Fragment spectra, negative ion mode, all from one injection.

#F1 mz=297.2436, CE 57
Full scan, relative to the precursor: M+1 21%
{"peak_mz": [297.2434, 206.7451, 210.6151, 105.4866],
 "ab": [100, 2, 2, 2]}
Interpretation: Ion formula probably C18H33O3-. A better scan would help confirm this. It comes off at 0.4 min.

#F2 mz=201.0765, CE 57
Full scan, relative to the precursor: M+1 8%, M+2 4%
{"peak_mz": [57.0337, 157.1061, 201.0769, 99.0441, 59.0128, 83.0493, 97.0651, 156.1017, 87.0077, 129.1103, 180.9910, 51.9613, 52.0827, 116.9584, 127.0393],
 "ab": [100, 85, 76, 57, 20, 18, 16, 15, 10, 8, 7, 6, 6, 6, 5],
 "ion": ["C3H5O-", "", "C9H13O5- (precursor)", "C5H7O2-", "C2H3O2-", "C5H7O-", "C6H9O-", "", "C3H3O3-", "", "", "", "", "", "C6H7O3-"]}
Interpretation: Ion formula probably C9H13O5-. (p = 0.83). It comes off at 0.5 min.

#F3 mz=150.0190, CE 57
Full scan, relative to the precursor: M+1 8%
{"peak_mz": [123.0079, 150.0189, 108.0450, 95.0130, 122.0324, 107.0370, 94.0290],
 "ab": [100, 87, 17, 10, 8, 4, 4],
 "ion": ["", "C7H4NO3- (precursor)", "", "C5H3O2-", "", "", "C5H4NO-"]}
Interpretation: Ion formula probably C7H4NO3-. (p = 0.52). It comes off at 0.4 min.
Structure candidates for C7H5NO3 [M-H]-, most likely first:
- N-(3,6-dioxocyclohexa-1,4-dien-1-yl)formamide, O=CNC1=CC(=O)C=CC1=O, p=0.07
- 1,3-benzoxazole-4,7-diol, Oc1ccc(O)c2ocnc12, p=0.06
- O=CNC1=CC(=O)C(=O)C=C1 (in silico), p=0.05
- 1,3-benzoxazole-6,7-diol, Oc1ccc2ncoc2c1O, p=0.03
- other, p=0.79

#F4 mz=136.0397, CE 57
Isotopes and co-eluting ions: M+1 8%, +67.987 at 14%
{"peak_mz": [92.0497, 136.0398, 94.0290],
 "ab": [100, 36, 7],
 "ion": ["C6H6N-", "C7H6NO2- (precursor)", "C5H4NO-"]}
Interpretation: C7H6NO2-; most likely C7H7NO2 as [M-H]-. No structure assigned. (p = 0.87). It comes off at 0.5 min.
Structure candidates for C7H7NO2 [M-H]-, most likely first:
- 4-aminobenzoic acid, Nc1ccc(C(=O)O)cc1, p=0.30
- 3-Pyridylacetic acid, O=C(O)Cc1cccnc1, p=0.06
- other, p=0.64

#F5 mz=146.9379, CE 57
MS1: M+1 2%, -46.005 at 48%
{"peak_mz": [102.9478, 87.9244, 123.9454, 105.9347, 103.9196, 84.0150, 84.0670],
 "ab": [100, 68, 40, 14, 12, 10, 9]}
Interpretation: Reads as iron adduct ion (FeC2H3O4-). (p = 0.96). It comes off at 0.4 min.

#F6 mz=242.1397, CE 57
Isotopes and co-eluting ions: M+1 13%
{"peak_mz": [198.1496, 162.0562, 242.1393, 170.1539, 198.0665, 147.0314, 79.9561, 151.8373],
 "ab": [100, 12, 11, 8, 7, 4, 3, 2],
 "ion": ["C11H20NO2-", "C9H8NO2-", "C12H20NO4- (precursor)", "C10H20NO-", "", "", "", ""]}
Interpretation: Ion formula probably C12H20NO4-. (p = 0.56). It comes off at 0.5 min.

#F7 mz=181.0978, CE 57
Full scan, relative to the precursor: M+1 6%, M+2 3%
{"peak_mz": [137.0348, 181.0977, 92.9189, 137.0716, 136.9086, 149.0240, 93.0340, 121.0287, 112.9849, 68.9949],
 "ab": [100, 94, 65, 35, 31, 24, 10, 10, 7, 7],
 "ion": ["C6H5N2O2-", "C9H13N2O2- (precursor)", "", "C7H9N2O-", "", "", "C6H5O-", "C7H5O2-", "", ""]}
Interpretation: C9H13N2O2-; most likely C9H14N2O2 as [M-H]-. No structure assigned. (p = 0.75). It comes off at 0.4 min.
Structure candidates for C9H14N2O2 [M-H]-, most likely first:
- 5-pentan-2-yl-1H-pyrimidine-2,4-dione, CCCC(C)c1c[nH]c(=O)[nH]c1=O, p=0.26
- CCC1(CC)C(=O)NC(=O)N=C1C (in silico), p=0.07
- 6-methyl-5-(2-methylpropyl)-1H-pyrimidine-2,4-dione, Cc1[nH]c(=O)[nH]c(=O)c1CC(C)C, p=0.05
- 5,5-diethyl-2-methyl-1H-pyrimidine-4,6-dione, CCC1(CC)C(=O)N=C(C)NC1=O, p=0.03
- other, p=0.59

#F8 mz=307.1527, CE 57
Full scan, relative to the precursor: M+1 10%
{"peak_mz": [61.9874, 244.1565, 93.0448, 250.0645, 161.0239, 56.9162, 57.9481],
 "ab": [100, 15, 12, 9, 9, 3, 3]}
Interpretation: No confident match or formula. It comes off at 0.5 min.

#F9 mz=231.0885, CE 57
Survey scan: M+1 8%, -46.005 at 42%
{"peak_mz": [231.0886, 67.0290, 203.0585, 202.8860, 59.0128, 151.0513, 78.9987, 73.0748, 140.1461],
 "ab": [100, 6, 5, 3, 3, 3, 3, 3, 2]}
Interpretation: Ion formula probably C11H11N4O2-. A better scan would help confirm this. It comes off at 0.5 min.

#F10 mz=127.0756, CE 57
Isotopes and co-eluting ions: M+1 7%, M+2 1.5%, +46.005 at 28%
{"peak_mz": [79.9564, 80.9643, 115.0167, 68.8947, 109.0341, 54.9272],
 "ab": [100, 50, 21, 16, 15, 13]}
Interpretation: Ion formula probably C7H11O2-. May be an in-source fragment. It comes off at 0.5 min.

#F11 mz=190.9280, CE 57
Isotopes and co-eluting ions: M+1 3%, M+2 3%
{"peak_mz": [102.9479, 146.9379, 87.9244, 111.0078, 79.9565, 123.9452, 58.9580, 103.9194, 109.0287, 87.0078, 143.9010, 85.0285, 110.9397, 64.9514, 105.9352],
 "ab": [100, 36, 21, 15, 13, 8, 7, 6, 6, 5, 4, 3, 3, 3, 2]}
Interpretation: Likely inorganic or metal-containing ion. (p = 0.80). It comes off at 0.4 min.

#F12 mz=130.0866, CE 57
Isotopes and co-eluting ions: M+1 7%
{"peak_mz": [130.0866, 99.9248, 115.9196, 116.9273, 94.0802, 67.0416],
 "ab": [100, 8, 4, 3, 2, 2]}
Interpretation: Ion formula probably C6H12NO2-. May be an in-source fragment. It comes off at 0.3 min.

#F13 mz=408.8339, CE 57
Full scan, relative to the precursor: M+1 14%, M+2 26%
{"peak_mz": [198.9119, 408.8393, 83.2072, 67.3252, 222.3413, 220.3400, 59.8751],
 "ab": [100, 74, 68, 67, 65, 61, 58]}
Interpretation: Likely inorganic or metal-containing ion. A better scan would help confirm this. (p = 0.78). It comes off at 0.4 min.

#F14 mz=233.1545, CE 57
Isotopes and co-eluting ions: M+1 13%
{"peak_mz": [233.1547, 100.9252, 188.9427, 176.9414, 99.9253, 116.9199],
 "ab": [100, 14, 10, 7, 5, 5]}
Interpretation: Ion formula probably C15H21O2-. It comes off at 0.4 min.

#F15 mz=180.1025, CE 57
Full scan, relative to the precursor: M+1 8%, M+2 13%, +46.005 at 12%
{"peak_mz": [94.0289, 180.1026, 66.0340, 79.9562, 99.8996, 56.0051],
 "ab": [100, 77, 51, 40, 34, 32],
 "ion": ["C5H4NO-", "C10H14NO2- (precursor)", "C4H4N-", "", "", ""]}
Interpretation: C10H14NO2-; most likely C10H15NO2 as [M-H]-. No structure assigned. (p = 0.83). It comes off at 0.5 min.
Structure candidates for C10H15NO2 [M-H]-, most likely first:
- (3-methyloxolan-2-yl)-(1H-pyrrol-2-yl)methanol, CC1CCOC1C(O)c1ccc[nH]1, p=0.08
- Phlebopine A, CC(C)Cn1c(C=O)ccc1CO, p=0.04
- (5-methyloxolan-2-yl)-(1H-pyrrol-3-yl)methanol, CC1CCC(C(O)c2cc[nH]c2)O1, p=0.03
- other, p=0.85

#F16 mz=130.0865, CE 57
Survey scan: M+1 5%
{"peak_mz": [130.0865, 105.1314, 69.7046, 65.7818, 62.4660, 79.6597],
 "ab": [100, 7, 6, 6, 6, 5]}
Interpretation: Ion formula probably C6H12NO2-. A better scan would help confirm this. It comes off at 0.4 min.

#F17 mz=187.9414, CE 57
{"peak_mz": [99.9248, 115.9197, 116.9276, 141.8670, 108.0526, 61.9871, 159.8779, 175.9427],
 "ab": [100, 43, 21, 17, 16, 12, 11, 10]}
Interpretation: Likely inorganic or metal-containing ion. (p = 0.80). It comes off at 0.4 min.

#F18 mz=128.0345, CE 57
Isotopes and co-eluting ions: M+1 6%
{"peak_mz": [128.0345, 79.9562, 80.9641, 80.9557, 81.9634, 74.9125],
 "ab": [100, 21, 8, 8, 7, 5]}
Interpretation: Ion formula probably C5H6NO3-. It comes off at 0.4 min.

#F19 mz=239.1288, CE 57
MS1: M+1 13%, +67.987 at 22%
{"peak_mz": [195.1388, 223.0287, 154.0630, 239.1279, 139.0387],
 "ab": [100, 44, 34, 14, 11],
 "ion": ["C12H19O2-", "", "C8H10O3-•", "C13H19O4- (precursor)", "C7H7O3-"]}
Interpretation: C13H19O4-; most likely C13H20O4 as [M-H]-. No structure assigned. A better scan would help confirm this. (p = 0.92). It comes off at 0.4 min.
Structure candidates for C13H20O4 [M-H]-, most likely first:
- CC(C)CC(=O)C1=C(O)C(CC(C)C)OC1=O, p=0.18
- other, p=0.82

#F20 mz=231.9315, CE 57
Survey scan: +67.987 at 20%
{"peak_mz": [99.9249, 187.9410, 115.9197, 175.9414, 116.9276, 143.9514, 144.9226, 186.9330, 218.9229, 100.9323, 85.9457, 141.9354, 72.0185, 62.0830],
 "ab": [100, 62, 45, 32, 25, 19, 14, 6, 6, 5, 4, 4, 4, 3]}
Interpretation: Likely inorganic or metal-containing ion. (p = 0.80). It comes off at 0.3 min.

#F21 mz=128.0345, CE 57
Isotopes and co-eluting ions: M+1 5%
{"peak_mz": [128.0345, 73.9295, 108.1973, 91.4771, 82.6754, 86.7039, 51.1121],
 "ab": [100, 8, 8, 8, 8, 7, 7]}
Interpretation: Ion formula probably C5H6NO3-. A better scan would help confirm this. It comes off at 0.4 min.

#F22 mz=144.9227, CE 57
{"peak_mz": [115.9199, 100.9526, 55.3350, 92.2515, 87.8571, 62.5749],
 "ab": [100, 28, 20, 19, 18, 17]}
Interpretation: Likely inorganic or metal-containing ion. A better scan would help confirm this. (p = 0.76) The spectrum may be mixed. It comes off at 0.4 min.

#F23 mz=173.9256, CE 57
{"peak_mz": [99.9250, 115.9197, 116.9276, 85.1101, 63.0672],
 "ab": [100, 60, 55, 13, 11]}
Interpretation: Likely metal adduct ion. (p = 0.86). It comes off at 0.4 min.

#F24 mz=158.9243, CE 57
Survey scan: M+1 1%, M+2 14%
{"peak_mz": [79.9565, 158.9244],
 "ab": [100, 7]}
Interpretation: Likely (sulfodisulfanyl)methane, CSSS(=O)(=O)O (CH4O3S3, [M-H]-). A better scan would help confirm this. (p = 0.74). It comes off at 0.4 min.
Structure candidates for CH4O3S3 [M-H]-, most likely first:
- (sulfodisulfanyl)methane, CSSS(=O)(=O)O, p=0.74
- other, p=0.26

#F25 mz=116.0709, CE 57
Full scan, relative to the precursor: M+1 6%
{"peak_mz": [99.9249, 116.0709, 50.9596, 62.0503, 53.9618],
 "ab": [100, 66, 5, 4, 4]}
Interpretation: Ion formula C5H10NO2-; adduct and structure open. A better scan would help confirm this. It comes off at 0.4 min.

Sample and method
Instrument: Thermo Q Exactive HF hybrid Orbitrap
Run type: pooled QC
Sample: chromatography: HILIC; ACQUITY UPLC BEH Amide (150 x 2.1mm,1.7um); factor: Pool; material: Media; sample source: bacterial growth media
Title: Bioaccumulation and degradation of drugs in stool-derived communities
